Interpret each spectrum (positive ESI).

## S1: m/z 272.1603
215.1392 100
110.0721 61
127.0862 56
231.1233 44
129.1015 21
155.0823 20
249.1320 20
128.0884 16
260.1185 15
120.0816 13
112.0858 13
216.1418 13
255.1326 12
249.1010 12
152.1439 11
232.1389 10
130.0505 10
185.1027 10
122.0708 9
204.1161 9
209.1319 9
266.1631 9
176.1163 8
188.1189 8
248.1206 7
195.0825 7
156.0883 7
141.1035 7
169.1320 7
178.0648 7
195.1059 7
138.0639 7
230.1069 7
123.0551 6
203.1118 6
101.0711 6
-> Main product ions: 215.1392 C10H19N2O3+, 155.0823 C7H11N2O2+, 129.1015 C6H13N2O+, 127.0862 C6H11N2O+, 120.0816 C8H10N+, 110.0721 C5H8N3+. Likely formula C12H21N3O4 ([M+H]+, ion C12H22N3O4+). Estimated probability 0.83. Elutes at 116 s.
Ranked candidates for C12H21N3O4 [M+H]+: Gly-Pro-Val, CC(C)C(NC(=O)C1CCCN1C(=O)CN)C(=O)O 0.29; none of these 0.71

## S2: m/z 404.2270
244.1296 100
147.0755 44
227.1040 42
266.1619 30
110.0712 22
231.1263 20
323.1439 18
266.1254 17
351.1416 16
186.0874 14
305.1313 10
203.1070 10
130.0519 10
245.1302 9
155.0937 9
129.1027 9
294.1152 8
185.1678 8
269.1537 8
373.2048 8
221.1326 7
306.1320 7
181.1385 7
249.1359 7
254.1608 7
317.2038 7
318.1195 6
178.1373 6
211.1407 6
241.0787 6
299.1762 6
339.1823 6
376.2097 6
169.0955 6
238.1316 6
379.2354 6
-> Fragments with one fitting formula: 129.1027 C6H13N2O+, 110.0712 C5H8N3+. Commonly read as 110.0712 (histidine immonium), though other structures fit. No confident formula. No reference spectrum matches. Elutes at 117 s.

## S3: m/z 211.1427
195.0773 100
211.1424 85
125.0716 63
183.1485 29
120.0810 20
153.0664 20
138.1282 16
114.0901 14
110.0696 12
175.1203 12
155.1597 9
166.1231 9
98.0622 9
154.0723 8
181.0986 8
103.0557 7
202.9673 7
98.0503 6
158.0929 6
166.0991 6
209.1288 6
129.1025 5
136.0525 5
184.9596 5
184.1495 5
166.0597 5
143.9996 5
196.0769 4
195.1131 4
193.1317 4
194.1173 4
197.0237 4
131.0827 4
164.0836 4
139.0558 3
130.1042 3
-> Mass differences fit CO to 183.1485. Fragments with one fitting formula: 166.1231 C10H16NO+, 138.1282 C9H16N+, 120.0810 C8H10N+. Commonly read as 120.0810 (phenylalanine immonium), though other structures fit. No confident formula. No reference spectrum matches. Elutes at 120 s.

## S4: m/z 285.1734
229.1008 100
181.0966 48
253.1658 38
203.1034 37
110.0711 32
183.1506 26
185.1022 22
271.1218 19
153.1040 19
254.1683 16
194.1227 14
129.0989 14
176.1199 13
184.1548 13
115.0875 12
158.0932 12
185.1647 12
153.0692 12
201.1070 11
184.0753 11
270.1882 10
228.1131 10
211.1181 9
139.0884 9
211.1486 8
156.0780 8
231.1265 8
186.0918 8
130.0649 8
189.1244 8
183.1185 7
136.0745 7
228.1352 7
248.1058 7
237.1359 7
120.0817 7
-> Fragments with one fitting formula: 120.0817 C8H10N+, 115.0875 C5H11N2O+, 110.0711 C5H8N3+. Commonly read as 110.0711 (histidine immonium), though other structures fit. No confident formula. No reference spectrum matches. Elutes at 120 s.

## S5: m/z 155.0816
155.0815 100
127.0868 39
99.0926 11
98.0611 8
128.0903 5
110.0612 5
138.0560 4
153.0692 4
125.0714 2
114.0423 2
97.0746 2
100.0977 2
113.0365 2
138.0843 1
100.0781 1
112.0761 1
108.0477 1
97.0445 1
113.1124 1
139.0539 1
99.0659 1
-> Mass differences fit NH3 to 138.0560, CO to 127.0868, CH3NO to 110.0612. Tentatively Cyclo-prolylglycine, O=C1NCC(=O)N2CCCC12 or a related isomer (C7H10N2O2, [M+H]+). Class: Carboxylic acids and derivatives. This scan alone may not settle the call. Estimated probability 0.63. Elutes at 126 s.
Ranked candidates for C7H10N2O2 [M+H]+: Cyclo-prolylglycine, O=C1NCC(=O)N2CCCC12 0.63; 1-prop-2-enylpiperazine-2,5-dione, C=CCN1CC(=O)NCC1=O 0.16; 4-prop-2-enylpiperazine-2,6-dione, C=CCN1CC(=O)NC(=O)C1 0.04; none of these 0.17

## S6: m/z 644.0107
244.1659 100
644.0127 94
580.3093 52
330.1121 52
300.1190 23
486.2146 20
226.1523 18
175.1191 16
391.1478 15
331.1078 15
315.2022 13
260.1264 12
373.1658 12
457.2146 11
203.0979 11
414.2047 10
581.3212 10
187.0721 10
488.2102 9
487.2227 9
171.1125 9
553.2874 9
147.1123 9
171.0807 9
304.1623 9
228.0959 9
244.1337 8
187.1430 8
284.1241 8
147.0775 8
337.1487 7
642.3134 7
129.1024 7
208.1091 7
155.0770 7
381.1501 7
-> Fragments with one fitting formula: 147.1123 C6H15N2O2+, 129.1024 C6H13N2O+. No confident formula. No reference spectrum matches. Elutes at 127 s.

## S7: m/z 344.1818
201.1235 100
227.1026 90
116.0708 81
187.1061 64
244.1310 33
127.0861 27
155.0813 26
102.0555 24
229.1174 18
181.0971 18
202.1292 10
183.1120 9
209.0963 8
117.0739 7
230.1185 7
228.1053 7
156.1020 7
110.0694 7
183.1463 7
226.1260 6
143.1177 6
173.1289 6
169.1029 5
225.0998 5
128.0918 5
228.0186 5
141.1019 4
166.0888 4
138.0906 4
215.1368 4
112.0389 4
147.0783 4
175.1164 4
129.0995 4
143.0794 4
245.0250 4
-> Assigned ions: 227.1026 C10H15N2O4+, 201.1235 C9H17N2O3+, 127.0861 C6H11N2O+, 116.0708 C5H10NO2+. Ion formula probably C15H26N3O6+. Estimated probability 0.87. Elutes at 127 s.

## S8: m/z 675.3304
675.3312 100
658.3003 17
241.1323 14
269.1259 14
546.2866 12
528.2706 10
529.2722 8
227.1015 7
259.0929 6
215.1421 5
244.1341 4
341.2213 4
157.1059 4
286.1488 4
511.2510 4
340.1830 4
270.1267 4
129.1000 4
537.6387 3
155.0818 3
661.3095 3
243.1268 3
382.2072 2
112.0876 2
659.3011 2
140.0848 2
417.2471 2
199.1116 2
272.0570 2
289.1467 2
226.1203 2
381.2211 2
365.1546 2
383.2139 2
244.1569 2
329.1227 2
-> Mass differences fit C5H7NO3 to 546.2866, C6H10O4 to 529.2722. Fragment formulas: 546.2866 C22H40N7O9+, 340.1830 C11H26N5O7+, 244.1341 C15H18NO2+, 155.0818 C7H11N2O2+. Likely formula C27H46N8O12 ([M+H]+, ion C27H47N8O12+). Estimated probability 0.81. Elutes at 129 s.
Ranked candidates for C27H46N8O12 [M+H]+: CC(C)CC(NC(=O)C(CCC(=O)O)NC(=O)C(N)CCCN=C(N)N)C(=O)NC(CCC(=O)O)C(=O)NC(CCC(=O)O)C(=O)O 0.16; CCC(C)C(NC(=O)C(CCC(=O)O)NC(=O)C(N)CCCNC(=N)N)C(=O)NC(CCC(=O)O)C(=O)NC(CCC(=O)O)C(=O)O (in silico) 0.05; none of these 0.79

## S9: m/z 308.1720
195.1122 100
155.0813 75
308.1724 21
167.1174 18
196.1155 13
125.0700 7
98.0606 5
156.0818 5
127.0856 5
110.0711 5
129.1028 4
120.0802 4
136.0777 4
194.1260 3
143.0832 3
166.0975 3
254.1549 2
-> Ion formula probably C13H26NO7+. This spectrum alone may not be enough to confirm it. Much of the strong signal is not assigned to this ion. Elutes at 130 s.

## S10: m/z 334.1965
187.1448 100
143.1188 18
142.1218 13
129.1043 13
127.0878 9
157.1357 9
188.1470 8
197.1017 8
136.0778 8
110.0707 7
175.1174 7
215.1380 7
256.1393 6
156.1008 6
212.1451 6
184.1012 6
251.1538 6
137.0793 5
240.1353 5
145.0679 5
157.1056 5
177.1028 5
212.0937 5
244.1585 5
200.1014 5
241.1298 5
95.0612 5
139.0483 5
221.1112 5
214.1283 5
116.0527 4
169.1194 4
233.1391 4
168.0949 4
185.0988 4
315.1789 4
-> Likely formula C14H27N3O6 ([M+H]+, ion C14H28N3O6+). Class: Polypeptides. This scan alone may not settle the call. Estimated probability 0.93. Elutes at 131 s.
Ranked candidates for C14H27N3O6 [M+H]+: Leu-Thr-Thr, CC(C)CC(N)C(=O)NC(C(=O)NC(C(=O)O)C(C)O)C(C)O 0.09; Ile-Thr-Thr, CCC(C)C(N)C(=O)NC(C(=O)NC(C(=O)O)C(C)O)C(C)O 0.03; Thr-Ile-Thr, CCC(C)C(NC(=O)C(N)C(C)O)C(=O)NC(C(=O)O)C(C)O 0.03; none of these 0.85

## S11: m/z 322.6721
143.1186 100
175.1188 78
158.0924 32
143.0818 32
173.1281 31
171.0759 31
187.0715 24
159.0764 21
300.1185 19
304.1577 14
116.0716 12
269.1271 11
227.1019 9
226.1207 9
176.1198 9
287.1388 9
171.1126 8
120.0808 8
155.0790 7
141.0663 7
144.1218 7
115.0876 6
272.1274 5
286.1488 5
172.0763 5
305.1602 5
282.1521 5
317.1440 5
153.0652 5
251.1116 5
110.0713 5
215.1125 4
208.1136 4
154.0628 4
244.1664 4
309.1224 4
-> Fragments with one fitting formula: 120.0808 C8H10N+. No confident formula. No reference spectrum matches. Elutes at 131 s.

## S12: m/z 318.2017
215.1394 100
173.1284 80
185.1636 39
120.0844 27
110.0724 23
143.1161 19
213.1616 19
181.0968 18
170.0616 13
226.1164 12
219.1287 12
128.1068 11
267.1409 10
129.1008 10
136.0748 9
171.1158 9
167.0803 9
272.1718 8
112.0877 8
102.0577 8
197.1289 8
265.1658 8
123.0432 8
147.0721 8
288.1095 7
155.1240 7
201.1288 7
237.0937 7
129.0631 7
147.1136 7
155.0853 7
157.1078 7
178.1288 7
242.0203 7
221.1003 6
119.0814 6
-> Likely formula C14H27N3O5 ([M+H]+, ion C14H28N3O5+). This scan alone may not settle the call. Estimated probability 0.78. Elutes at 132 s.
Ranked candidates for C14H27N3O5 [M+H]+: Ser-Leu-Val, CC(C)CC(NC(=O)C(N)CO)C(=O)NC(C(=O)O)C(C)C 0.17; Thr-Val-Val, CC(C)C(NC(=O)C(NC(=O)C(N)C(C)O)C(C)C)C(=O)O 0.05; Ser-Ile-Val, CCC(C)C(NC(=O)C(N)CO)C(=O)NC(C(=O)O)C(C)C 0.03; none of these 0.75

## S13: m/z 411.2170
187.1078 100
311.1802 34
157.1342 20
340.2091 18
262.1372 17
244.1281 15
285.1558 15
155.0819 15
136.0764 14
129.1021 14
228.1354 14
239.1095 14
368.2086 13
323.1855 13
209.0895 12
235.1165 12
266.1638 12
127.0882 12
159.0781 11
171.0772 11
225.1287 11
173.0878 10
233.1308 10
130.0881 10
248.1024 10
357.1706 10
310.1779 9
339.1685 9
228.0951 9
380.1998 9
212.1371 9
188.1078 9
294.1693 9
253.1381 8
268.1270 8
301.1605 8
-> Fragments with one fitting formula: 157.1342 C8H17N2O+, 136.0764 C8H10NO+. No confident formula. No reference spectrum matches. Elutes at 133 s.

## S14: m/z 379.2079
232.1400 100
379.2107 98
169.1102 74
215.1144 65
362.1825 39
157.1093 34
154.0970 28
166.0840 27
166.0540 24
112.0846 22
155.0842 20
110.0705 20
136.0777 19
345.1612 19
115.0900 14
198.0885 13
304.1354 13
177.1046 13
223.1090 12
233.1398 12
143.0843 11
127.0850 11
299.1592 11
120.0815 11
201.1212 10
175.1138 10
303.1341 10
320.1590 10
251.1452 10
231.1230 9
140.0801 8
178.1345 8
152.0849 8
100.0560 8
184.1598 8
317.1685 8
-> Mass differences fit NH3 to 362.1825. Fragments: 362.1825 C17H24N5O4+, 232.1400 C8H18N5O3+, 215.1144 C8H15N4O3+. Tentatively Arg-Gly-Phe, NC(N)=NCCCC(N)C(=O)NCC(=O)NC(Cc1ccccc1)C(=O)O or a related isomer (C17H26N6O4, [M+H]+). Class: Polypeptides. Estimated probability 0.70. Elutes at 135 s.
Ranked candidates for C17H26N6O4 [M+H]+: Arg-Gly-Phe, NC(N)=NCCCC(N)C(=O)NCC(=O)NC(Cc1ccccc1)C(=O)O 0.70; none of these 0.30

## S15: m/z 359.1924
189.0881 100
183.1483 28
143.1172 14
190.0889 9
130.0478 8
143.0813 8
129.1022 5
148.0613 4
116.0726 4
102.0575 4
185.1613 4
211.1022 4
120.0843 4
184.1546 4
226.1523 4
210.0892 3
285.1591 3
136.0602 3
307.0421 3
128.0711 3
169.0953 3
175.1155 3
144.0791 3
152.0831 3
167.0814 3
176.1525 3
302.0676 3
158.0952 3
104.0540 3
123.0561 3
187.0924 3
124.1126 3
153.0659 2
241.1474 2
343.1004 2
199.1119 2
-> Ion formula probably C18H28N2NaO4+. This scan alone may not settle the call. Estimated probability 0.76. Elutes at 135 s.

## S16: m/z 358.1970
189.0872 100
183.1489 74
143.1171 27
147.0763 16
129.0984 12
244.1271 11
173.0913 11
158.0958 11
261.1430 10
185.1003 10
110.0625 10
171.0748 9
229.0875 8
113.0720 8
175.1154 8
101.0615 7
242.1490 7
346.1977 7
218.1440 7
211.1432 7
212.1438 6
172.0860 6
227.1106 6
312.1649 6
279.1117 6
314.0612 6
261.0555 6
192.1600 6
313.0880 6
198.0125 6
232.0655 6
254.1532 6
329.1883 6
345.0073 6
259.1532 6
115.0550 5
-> Fragments: 189.0872 C7H13N2O4+, 183.1489 C10H19N2O+, 147.0763 C5H11N2O3+, 143.1171 C7H15N2O+. Ion formula probably C16H28N3O6+. Estimated probability 0.83. Elutes at 140 s.
Ranked candidates for C16H27N3O6 [M+H]+: Pro-Ile-Glu, CCC(C)C(NC(=O)C1CCCN1)C(=O)NC(CCC(=O)O)C(=O)O 0.14; CCC(C)C(NC(=O)C1CCCN1)C(=O)NC(CC(=O)O)C(=O)OC (in silico) 0.03; CCC(C)C(NC(=O)C1CCCN1)C(=O)NC(CC(=O)OC)C(=O)O (in silico) 0.03; none of these 0.80

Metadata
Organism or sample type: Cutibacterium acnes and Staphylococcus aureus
Acquired on: maXis
Study design: Monocultures and cocultures of the skin bacteria Cutibacterium acnes and Staphylococcus aureus were grown anaerobically in BHI medium with XAD16 resin. The study asks how coculture changes the secreted metabolite profile compared with monocultures and medium controls.
Strain: KPA171202 and JE2
Medium: BHI with XAD16
Extract: methanol-water (4:1)
Material: culture XAD16 extract
Treatment: coculture
Setting: anaerobic
Method: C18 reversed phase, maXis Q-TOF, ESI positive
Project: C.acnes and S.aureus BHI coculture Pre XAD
